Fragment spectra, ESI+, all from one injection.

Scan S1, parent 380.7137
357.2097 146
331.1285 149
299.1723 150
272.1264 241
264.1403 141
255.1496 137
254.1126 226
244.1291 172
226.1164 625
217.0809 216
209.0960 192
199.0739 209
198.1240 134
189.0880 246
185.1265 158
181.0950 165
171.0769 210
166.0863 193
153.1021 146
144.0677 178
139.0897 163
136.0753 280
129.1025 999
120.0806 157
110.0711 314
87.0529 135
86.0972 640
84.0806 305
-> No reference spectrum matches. Formula: undetermined. Low-mass fragments fit 86.0972 C5H12N+, 84.0806 C5H10N+. Commonly read as 86.0972 (leucine or isoleucine immonium), 84.0806 (lysine or pipecolate immonium), though other structures fit. Elutes at 230 s.

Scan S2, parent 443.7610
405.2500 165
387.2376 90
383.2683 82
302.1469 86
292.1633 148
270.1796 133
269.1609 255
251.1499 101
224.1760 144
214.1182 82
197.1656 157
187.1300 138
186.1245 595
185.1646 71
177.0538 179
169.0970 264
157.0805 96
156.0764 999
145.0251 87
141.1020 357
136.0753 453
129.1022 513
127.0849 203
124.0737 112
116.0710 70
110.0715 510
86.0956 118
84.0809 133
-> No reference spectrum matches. Formula: undetermined. Low-mass fragments fit 116.0710 C5H10NO2+, 86.0956 C5H12N+, 84.0809 C5H10N+. Elutes at 269 s.

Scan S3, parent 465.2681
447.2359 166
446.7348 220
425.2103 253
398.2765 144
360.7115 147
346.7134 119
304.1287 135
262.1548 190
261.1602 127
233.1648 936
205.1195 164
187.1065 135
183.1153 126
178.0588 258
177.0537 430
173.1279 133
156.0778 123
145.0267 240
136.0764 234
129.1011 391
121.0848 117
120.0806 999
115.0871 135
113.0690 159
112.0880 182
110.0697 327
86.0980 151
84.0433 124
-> Likely formula C23H36N4O6 ([M+H]+, ion C23H37N4O6+). Class: Polypeptides. A better scan would help confirm this. (p = 0.81). Elutes at 281 s.
Fragment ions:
- m/z 84.0433 C4H6NO+
- m/z 115.0871 C5H11N2O+
- m/z 136.0764 C8H10NO+
- m/z 173.1279 C8H17N2O2+
- m/z 177.0537 C10H9O3+
- m/z 183.1153 C14H15+
- m/z 187.1065 C8H15N2O3+
- m/z 205.1195 C8H17N2O4+
- m/z 233.1648 C14H21N2O+
- m/z 261.1602 C15H21N2O2+
- m/z 262.1548 C14H20N3O2+
- m/z 304.1287 C15H18N3O4+ (C8H19NO2 lost)

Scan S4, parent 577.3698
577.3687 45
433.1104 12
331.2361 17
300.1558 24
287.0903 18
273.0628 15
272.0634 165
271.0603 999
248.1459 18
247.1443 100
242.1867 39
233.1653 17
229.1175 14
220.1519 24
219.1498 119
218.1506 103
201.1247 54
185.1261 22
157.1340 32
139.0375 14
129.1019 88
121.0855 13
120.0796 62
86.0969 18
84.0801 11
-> [M+H]+ of C29H48N6O6; a weak lead is CC(C)CC(NC(=O)C(N)CCCCN)C(=O)NC(C(=O)NC(Cc1ccccc1)C(=O)NC(C)C(=O)O)C(C)C or something close to it. A better scan would help confirm this. (p = 0.51). Elutes at 263 s.
Fragment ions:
- m/z 201.1247 C9H17N2O3+
- m/z 218.1506 C9H20N3O3+
- m/z 219.1498 C13H19N2O+
- m/z 247.1443 C14H19N2O2+
- m/z 577.3687 C29H49N6O6+ (precursor)

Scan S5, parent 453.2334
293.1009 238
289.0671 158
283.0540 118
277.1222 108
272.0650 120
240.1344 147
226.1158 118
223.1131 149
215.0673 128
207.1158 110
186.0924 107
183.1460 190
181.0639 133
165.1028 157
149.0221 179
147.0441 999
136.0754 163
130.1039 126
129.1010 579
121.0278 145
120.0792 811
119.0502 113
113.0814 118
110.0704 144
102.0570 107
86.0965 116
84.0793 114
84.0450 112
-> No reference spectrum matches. Formula: undetermined. Low-mass fragments fit 86.0965 C5H12N+, 84.0793 C5H10N+, 84.0450 C4H6NO+. Elutes at 278 s.

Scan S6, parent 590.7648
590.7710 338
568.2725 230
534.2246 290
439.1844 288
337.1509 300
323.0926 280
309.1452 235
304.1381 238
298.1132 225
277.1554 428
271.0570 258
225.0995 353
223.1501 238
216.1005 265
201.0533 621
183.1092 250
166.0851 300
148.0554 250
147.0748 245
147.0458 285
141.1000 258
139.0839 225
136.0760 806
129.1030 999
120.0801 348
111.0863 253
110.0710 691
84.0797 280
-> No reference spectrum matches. Formula: undetermined. Low-mass fragments fit 84.0797 C5H10N+. Commonly read as 84.0797 (lysine or pipecolate immonium), though other structures fit. Elutes at 281 s.

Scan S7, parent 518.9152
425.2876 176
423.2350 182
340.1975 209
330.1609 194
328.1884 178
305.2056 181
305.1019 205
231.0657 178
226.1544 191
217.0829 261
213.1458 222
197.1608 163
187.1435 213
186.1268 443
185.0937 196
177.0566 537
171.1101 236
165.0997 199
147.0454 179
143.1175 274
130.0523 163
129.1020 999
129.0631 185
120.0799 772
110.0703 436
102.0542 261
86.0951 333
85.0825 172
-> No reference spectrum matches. Formula: undetermined. Low-mass fragments fit 102.0542 C4H8NO2+, 86.0951 C5H12N+. Commonly read as 86.0951 (leucine or isoleucine immonium), though other structures fit. Elutes at 278 s.

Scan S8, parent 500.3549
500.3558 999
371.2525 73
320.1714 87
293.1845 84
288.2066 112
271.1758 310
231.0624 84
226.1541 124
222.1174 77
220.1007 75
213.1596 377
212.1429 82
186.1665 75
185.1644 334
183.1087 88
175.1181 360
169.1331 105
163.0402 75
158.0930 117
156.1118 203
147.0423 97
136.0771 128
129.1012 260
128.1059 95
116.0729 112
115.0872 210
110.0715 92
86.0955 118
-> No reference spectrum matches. Formula: undetermined. Low-mass fragments fit 115.0872 C5H11N2O+, 86.0955 C5H12N+. Commonly read as 86.0955 (leucine or isoleucine immonium), though other structures fit. Elutes at 244 s.

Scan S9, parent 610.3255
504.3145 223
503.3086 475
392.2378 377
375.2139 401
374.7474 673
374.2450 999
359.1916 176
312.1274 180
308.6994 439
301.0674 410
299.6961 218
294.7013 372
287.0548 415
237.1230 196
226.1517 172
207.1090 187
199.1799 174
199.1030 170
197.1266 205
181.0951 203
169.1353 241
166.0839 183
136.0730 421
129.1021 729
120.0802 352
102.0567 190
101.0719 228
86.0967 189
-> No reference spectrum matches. Formula: undetermined. Low-mass fragments fit 101.0719 C4H9N2O+, 86.0967 C5H12N+. Commonly read as 86.0967 (leucine or isoleucine immonium), though other structures fit. Elutes at 276 s.

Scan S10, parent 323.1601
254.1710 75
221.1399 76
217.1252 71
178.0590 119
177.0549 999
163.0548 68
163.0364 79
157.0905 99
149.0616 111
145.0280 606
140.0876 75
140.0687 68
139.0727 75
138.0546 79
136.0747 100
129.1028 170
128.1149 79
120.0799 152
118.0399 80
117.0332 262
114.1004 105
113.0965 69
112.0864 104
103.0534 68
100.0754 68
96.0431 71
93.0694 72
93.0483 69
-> Likely formula C16H22N2O5 ([M+H]+, ion C16H23N2O5+). (p = 0.88). Elutes at 254 s.
Fragment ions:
- m/z 93.0694 C7H9+
- m/z 96.0431 C5H6NO+
- m/z 100.0754 C5H10NO+
- m/z 103.0534 C8H7+
- m/z 113.0965 C7H13O+
- m/z 117.0332 C8H5O+
- m/z 136.0747 C8H10NO+ (C8H13NO4 lost)
- m/z 138.0546 C7H8NO2+ (C9H15NO3 lost)
- m/z 145.0280 C9H5O2+ (C7H18N2O3 lost)
- m/z 163.0548 C13H7+ (C3H16N2O5 lost)
- m/z 177.0549 C10H9O3+ (C6H14N2O2 lost)

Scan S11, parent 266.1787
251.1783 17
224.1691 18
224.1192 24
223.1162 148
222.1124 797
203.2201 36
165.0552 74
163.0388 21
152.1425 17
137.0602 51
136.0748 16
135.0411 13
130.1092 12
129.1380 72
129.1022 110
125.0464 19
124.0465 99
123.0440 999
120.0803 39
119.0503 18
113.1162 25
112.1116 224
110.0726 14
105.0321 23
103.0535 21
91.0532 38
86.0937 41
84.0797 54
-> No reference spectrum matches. Formula: undetermined. Elutes at 233 s.

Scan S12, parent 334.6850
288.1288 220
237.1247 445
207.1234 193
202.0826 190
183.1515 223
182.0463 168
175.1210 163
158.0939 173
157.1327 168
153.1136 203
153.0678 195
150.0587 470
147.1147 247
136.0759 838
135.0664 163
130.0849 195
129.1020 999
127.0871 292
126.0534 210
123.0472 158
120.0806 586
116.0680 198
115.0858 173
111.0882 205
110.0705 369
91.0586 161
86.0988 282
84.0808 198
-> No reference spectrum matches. Formula: undetermined. Low-mass fragments fit 115.0858 C5H11N2O+, 84.0808 C5H10N+. Commonly read as 84.0808 (lysine or pipecolate immonium), though other structures fit. Elutes at 254 s.

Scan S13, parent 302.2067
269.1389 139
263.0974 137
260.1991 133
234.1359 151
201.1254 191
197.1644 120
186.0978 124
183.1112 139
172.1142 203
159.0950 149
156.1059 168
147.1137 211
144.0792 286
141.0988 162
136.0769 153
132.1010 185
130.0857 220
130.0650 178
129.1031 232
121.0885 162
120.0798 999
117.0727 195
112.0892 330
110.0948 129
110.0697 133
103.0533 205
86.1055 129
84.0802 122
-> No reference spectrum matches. Formula candidates: C14H28N3O4+, score 0.22. Low-mass fragments fit 84.0802 C5H10N+. Elutes at 257 s.

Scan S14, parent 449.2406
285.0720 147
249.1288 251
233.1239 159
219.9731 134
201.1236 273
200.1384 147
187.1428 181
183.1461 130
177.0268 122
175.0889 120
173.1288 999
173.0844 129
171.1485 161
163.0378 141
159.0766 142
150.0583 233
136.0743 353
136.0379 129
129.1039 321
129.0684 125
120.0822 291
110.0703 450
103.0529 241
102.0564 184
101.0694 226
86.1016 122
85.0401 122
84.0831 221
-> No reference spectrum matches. Formula: undetermined. Low-mass fragments fit 101.0694 C4H9N2O+, 85.0401 C3H5N2O+. Elutes at 257 s.

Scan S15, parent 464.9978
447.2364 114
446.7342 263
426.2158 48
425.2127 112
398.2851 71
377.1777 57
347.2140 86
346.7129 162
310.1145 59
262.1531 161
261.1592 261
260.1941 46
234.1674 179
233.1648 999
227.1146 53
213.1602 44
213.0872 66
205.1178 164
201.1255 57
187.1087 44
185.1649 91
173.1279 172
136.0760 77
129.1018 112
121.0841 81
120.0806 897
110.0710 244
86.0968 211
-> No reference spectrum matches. Formula: undetermined. Low-mass fragments fit 86.0968 C5H12N+. Commonly read as 86.0968 (leucine or isoleucine immonium), though other structures fit. Elutes at 279 s.

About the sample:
Organism: Solanum tuberosum
Instrument: maXis Impact
Preparation in this study: Potato samples processed by six cooking methods, extracted, 5 ul injected on C18 reversed-phase UHPLC, Bruker maXis Impact, positive-mode LC-MS/MS.
Material: potato tuber
Treatment: Steamed
Method: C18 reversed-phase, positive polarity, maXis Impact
Strain: All Red
Flesh color: Red
Study: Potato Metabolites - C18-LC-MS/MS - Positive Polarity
